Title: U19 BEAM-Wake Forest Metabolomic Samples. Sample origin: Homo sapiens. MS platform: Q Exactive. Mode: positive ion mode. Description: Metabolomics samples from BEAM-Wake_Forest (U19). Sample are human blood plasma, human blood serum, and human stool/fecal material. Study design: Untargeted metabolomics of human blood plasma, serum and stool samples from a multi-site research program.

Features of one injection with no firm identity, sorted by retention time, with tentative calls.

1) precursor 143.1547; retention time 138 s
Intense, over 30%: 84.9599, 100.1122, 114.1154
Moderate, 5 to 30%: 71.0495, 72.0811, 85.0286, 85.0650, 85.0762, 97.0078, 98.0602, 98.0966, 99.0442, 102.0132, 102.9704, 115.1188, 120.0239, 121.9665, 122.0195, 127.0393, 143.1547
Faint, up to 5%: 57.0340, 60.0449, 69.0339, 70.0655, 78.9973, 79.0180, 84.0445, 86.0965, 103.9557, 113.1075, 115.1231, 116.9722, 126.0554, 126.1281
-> Ion C8H19N2+, likely [M+H]+ of C8H18N2; structure open.
Peaks: 143.1547 = C8H19N2+ (precursor); 100.1122 = C6H14N+; 98.0966 = C6H12N+; 85.0762 = C4H9N2+; 72.0811 = C4H10N+

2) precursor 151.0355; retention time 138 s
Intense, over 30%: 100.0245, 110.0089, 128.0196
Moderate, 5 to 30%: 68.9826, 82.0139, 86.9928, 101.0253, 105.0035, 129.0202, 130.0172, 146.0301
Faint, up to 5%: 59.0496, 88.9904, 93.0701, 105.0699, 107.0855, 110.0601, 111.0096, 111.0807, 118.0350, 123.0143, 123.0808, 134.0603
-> Likely magnesium adduct ion: MgC5H7N2O2+.

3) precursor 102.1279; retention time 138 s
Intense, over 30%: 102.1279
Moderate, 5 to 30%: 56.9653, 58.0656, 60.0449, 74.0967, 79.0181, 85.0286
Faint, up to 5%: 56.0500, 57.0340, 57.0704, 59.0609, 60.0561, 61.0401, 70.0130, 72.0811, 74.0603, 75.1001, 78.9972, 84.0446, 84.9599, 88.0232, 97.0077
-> Ion C6H16N+, likely [M+H]+ of C6H15N; structure open.

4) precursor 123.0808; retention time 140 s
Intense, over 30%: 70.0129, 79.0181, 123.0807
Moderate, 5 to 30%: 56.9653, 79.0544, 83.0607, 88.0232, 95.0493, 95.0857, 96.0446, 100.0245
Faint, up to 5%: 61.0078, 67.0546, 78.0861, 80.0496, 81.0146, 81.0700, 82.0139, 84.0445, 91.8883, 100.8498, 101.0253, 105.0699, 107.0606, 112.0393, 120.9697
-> Ion C8H11O+, likely [M+H]+ of C8H10O; structure open.

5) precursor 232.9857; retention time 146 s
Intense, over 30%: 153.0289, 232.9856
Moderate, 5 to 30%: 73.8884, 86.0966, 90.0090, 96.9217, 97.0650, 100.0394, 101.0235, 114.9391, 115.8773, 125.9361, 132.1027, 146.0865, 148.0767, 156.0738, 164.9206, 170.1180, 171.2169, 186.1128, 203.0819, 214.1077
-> Mass differences fit SO3 to 153.0289. By mass alone: 101.0235 C4H5O3+.

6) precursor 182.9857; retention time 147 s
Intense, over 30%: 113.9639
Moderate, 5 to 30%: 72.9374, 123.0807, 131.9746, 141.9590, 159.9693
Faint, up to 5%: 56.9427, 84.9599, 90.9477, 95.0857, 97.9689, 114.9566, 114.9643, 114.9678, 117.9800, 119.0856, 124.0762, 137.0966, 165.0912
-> Likely inorganic or metal-containing ion.

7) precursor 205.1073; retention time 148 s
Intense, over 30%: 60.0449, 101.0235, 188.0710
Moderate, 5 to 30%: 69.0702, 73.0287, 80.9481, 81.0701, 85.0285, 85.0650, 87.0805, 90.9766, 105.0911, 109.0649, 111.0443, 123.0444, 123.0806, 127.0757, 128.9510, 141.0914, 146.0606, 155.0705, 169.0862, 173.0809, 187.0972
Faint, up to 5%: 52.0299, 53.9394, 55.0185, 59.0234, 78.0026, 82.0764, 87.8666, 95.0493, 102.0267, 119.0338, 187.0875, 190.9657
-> Ion C9H17O5+, likely [M+H]+ of C9H16O5; structure open.
Peaks: 187.0972 = C9H15O4+; 173.0809 = C8H13O4+; 169.0862 = C9H13O3+; 155.0705 = C8H11O3+; 141.0914 = C8H13O2+; 127.0757 = C7H11O2+; 123.0806 = C8H11O+; 123.0444 = C7H7O2+; 119.0338 = C4H7O4+; 111.0443 = C6H7O2+; 109.0649 = C7H9O+; 105.0911 = C5H13O2+; 101.0235 = C4H5O3+; 87.0805 = C5H11O+; 85.0650 = C5H9O+; 85.0285 = C4H5O2+; 81.0701 = C6H9+; 73.0287 = C3H5O2+; 69.0702 = C5H9+
Structure candidates for C9H16O5 [M+H]+, most likely first: 4-(5-hydroxypentoxy)-4-oxobutanoic acid, O=C(O)CCC(=O)OCCCCCO 28%; 4-(4-hydroxypentoxy)-4-oxobutanoic acid, CC(O)CCCOC(=O)CCC(=O)O 16%; 4-(5-hydroxypentan-2-yloxy)-4-oxobutanoic acid, CC(CCCO)OC(=O)CCC(=O)O 4%; none of these 52%

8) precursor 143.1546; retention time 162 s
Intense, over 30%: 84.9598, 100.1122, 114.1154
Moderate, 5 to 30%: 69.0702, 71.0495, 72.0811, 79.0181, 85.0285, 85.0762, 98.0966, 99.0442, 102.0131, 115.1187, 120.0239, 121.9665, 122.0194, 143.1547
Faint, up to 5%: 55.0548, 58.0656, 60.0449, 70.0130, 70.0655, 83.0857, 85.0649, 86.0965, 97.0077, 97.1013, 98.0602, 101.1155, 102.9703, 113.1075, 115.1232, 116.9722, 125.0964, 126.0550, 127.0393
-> Ion C8H19N2+, likely [M+H]+ of C8H18N2; structure open.
Peaks: 143.1547 = C8H19N2+ (precursor); 100.1122 = C6H14N+; 98.0966 = C6H12N+; 85.0762 = C4H9N2+; 72.0811 = C4H10N+; 69.0702 = C5H9+; 55.0548 = C4H7+

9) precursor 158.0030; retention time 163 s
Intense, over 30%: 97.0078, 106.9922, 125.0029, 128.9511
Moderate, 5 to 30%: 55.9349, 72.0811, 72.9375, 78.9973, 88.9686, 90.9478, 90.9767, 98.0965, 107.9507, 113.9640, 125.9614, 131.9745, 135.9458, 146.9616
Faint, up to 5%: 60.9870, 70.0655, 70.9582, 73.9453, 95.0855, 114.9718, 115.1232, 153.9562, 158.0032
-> Unassigned.

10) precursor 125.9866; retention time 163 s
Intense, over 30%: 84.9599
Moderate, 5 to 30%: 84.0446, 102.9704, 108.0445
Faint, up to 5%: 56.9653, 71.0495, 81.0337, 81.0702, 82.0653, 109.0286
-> Likely calcium adduct ion: CaC3H4NO2+.

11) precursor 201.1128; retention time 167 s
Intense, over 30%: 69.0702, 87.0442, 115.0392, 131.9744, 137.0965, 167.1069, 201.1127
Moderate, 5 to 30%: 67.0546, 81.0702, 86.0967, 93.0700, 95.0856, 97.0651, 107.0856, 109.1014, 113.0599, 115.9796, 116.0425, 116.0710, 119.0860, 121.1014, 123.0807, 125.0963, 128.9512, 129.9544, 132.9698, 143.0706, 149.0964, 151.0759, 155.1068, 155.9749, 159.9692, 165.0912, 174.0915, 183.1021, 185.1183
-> Ion formula probably C10H17O4+.
Peaks: 201.1127 = C10H17O4+ (precursor); 183.1021 = C10H15O3+; 165.0912 = C10H13O2+; 155.1068 = C9H15O2+; 151.0759 = C9H11O2+; 143.0706 = C7H11O3+; 137.0965 = C9H13O+; 125.0963 = C8H13O+; 123.0807 = C8H11O+; 121.1014 = C9H13+; 119.0860 = C9H11+; 115.0392 = C5H7O3+; 113.0599 = C6H9O2+; 109.1014 = C8H13+; 107.0856 = C8H11+; 97.0651 = C6H9O+; 95.0856 = C7H11+; 93.0700 = C7H9+; 87.0442 = C4H7O2+; 81.0702 = C6H9+; 69.0702 = C5H9+; 67.0546 = C5H7+

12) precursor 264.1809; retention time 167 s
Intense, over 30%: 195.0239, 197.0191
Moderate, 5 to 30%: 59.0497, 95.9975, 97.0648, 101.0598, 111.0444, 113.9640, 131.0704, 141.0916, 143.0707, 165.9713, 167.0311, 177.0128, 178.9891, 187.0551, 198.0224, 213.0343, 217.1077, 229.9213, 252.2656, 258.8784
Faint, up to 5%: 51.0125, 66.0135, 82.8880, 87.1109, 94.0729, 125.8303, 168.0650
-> Ion formula C12H26NO5+; adduct and structure open. A better scan would help confirm this. Much of the strong signal is not assigned to this ion.

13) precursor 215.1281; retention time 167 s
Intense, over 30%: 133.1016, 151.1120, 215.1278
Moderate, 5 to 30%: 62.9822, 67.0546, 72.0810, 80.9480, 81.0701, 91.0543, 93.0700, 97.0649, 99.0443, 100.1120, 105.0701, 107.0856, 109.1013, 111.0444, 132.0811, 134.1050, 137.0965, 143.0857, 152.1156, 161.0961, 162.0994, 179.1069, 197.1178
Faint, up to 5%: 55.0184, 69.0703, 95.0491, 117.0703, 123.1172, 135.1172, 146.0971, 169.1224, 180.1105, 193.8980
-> A weak lead: FA 11:2;O2, C11H18O4, [M+H]+.
Peaks: 215.1278 = C11H19O4+ (precursor); 197.1178 = C11H17O3+; 179.1069 = C11H15O2+; 169.1224 = C10H17O2+; 161.0961 = C11H13O+; 151.1120 = C10H15O+; 143.0857 = C11H11+; 137.0965 = C9H13O+; 133.1016 = C10H13+; 123.1172 = C9H15+; 117.0703 = C9H9+; 111.0444 = C6H7O2+; 109.1013 = C8H13+; 107.0856 = C8H11+; 105.0701 = C8H9+; 99.0443 = C5H7O2+; 97.0649 = C6H9O+; 93.0700 = C7H9+; 91.0543 = C7H7+; 81.0701 = C6H9+; 69.0703 = C5H9+; 67.0546 = C5H7+; 55.0184 = C3H3O+

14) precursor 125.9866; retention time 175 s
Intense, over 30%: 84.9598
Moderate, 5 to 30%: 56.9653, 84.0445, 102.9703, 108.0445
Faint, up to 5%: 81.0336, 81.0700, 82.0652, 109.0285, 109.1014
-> Likely calcium adduct ion: CaC3H4NO2+.

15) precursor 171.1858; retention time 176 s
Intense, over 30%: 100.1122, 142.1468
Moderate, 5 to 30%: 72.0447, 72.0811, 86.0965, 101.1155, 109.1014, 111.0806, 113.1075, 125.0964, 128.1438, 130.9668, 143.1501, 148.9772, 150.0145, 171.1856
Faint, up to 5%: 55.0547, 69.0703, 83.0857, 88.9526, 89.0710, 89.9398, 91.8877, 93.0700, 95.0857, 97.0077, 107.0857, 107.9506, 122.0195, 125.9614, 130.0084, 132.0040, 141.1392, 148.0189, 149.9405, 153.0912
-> Ion C10H23N2+, likely [M+H]+ of C10H22N2; structure open.
Peaks: 171.1856 = C10H23N2+ (precursor); 128.1438 = C8H18N+; 113.1075 = C6H13N2+; 100.1122 = C6H14N+; 86.0965 = C5H12N+; 83.0857 = C6H11+; 72.0811 = C4H10N+
Structure candidates for C10H22N2 [M+H]+, most likely first: N,N,N',N'-tetraethylethene-1,2-diamine, CCN(C=CN(CC)CC)CC 17%; none of these 83%
